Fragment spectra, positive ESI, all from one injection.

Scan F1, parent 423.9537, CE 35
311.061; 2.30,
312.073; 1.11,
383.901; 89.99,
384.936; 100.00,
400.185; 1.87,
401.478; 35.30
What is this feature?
Reads as inorganic or metal-containing ion. Eluted at 10.0 min.

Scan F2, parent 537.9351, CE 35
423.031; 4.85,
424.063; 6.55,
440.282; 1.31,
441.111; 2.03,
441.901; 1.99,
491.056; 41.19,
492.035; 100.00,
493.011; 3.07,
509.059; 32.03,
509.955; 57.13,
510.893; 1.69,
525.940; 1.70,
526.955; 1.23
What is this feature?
Reads as inorganic or metal-containing ion. This scan alone may not settle the call. Eluted at 10.0 min.

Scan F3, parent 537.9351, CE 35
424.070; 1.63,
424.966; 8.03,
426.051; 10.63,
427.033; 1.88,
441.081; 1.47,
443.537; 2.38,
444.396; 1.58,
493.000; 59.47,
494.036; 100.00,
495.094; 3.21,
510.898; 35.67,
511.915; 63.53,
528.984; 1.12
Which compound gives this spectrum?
Reads as inorganic or metal-containing ion. This scan alone may not settle the call. Eluted at 10.0 min.

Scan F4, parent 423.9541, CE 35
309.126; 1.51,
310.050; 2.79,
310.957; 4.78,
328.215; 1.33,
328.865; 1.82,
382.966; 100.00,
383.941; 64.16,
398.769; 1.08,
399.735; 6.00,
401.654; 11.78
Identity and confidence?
Reads as inorganic or metal-containing ion. This scan alone may not settle the call. Eluted at 10.0 min.

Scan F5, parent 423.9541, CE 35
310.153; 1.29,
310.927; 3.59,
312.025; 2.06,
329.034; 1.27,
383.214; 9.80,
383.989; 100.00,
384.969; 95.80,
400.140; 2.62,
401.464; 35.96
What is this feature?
Reads as inorganic or metal-containing ion. This scan alone may not settle the call. Eluted at 10.0 min.

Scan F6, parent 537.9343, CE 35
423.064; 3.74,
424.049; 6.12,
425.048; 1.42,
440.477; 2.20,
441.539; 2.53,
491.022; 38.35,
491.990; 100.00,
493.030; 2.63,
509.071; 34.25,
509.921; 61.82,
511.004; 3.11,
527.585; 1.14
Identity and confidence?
Reads as inorganic or metal-containing ion. This scan alone may not settle the call. Eluted at 10.0 min.

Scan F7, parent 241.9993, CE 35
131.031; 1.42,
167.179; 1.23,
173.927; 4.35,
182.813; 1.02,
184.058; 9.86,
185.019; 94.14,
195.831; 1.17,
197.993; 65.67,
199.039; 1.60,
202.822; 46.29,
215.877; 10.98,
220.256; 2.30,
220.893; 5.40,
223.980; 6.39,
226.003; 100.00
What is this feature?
Reads as inorganic or metal-containing ion. This scan alone may not settle the call. Eluted at 10.0 min.

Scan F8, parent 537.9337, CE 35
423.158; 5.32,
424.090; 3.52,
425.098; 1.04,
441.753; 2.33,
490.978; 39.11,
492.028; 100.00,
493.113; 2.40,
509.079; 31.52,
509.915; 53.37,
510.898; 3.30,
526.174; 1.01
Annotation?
Reads as inorganic or metal-containing ion. This scan alone may not settle the call. Eluted at 10.0 min.

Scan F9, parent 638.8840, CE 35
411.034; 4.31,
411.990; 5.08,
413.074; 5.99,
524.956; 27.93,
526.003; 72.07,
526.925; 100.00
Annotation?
Reads as inorganic or metal-containing ion. This scan alone may not settle the call. Eluted at 10.0 min.

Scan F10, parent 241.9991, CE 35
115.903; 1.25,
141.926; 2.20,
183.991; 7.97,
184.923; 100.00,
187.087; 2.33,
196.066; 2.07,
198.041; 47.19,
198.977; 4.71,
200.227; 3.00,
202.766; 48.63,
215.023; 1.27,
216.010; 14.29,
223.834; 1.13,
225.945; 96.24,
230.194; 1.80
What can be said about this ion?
Reads as inorganic or metal-containing ion. Eluted at 10.0 min.

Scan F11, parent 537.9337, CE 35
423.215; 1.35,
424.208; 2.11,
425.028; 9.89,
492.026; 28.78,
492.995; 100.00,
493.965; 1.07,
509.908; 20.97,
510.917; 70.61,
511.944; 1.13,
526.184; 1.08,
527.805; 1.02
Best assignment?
Reads as inorganic or metal-containing ion. This scan alone may not settle the call. Eluted at 10.1 min.

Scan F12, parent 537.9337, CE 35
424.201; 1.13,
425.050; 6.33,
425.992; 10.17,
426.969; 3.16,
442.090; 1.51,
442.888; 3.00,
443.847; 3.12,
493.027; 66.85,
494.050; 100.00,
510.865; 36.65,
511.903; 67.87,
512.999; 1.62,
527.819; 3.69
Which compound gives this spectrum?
Reads as inorganic or metal-containing ion. This scan alone may not settle the call. Eluted at 10.1 min.

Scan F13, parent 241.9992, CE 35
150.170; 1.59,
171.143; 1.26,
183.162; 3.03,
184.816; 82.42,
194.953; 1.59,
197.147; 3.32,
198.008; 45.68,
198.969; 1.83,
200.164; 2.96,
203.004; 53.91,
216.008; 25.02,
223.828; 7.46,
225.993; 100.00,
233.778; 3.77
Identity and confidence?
Reads as inorganic or metal-containing ion. This scan alone may not settle the call. Eluted at 10.1 min.

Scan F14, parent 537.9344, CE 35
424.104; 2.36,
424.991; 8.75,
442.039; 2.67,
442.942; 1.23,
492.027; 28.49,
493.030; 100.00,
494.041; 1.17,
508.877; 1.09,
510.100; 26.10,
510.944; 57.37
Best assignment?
Reads as inorganic or metal-containing ion. This scan alone may not settle the call. Eluted at 10.1 min.

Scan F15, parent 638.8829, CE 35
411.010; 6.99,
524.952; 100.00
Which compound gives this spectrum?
Reads as inorganic or metal-containing ion. This scan alone may not settle the call. Eluted at 10.1 min.

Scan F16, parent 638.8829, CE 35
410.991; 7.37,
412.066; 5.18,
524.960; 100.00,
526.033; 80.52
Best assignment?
Reads as inorganic or metal-containing ion. This scan alone may not settle the call. Eluted at 10.1 min.

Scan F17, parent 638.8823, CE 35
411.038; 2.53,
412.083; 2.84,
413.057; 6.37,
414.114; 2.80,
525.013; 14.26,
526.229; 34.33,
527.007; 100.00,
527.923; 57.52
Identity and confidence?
Reads as inorganic or metal-containing ion. This scan alone may not settle the call. Eluted at 10.2 min.

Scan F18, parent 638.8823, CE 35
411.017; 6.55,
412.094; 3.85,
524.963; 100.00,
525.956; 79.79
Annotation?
Reads as inorganic or metal-containing ion. Eluted at 10.2 min.

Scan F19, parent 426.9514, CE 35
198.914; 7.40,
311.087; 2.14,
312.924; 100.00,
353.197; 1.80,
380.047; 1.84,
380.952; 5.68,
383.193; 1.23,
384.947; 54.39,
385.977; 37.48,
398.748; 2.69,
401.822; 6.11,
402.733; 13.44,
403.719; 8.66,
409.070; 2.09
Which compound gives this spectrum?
Reads as inorganic or metal-containing ion. The spectrum may be mixed. Eluted at 10.2 min.

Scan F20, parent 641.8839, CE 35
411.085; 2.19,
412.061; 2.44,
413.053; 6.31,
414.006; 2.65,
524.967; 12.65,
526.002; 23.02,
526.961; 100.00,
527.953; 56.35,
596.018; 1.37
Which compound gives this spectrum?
Reads as inorganic or metal-containing ion. Eluted at 10.2 min.

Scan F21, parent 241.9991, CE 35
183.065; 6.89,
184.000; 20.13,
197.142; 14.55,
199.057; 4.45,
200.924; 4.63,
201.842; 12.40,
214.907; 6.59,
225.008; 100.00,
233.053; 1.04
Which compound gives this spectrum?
Reads as inorganic or metal-containing ion. This scan alone may not settle the call. Eluted at 10.3 min.

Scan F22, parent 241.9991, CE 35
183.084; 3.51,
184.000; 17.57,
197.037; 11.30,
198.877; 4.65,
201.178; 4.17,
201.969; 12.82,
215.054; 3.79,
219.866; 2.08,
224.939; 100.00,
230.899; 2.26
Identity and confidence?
Reads as inorganic or metal-containing ion. This scan alone may not settle the call. Eluted at 10.3 min.

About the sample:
Listed for the study as a whole: Petroselinum crispum, blank sample
Acquired on: LTQ-FT (Thermo Fisher Scientific)
Run details: organism: Petroselinum crispum; tissue: root; cultivar: Paramount
Title: LC-MS analysis of parsley
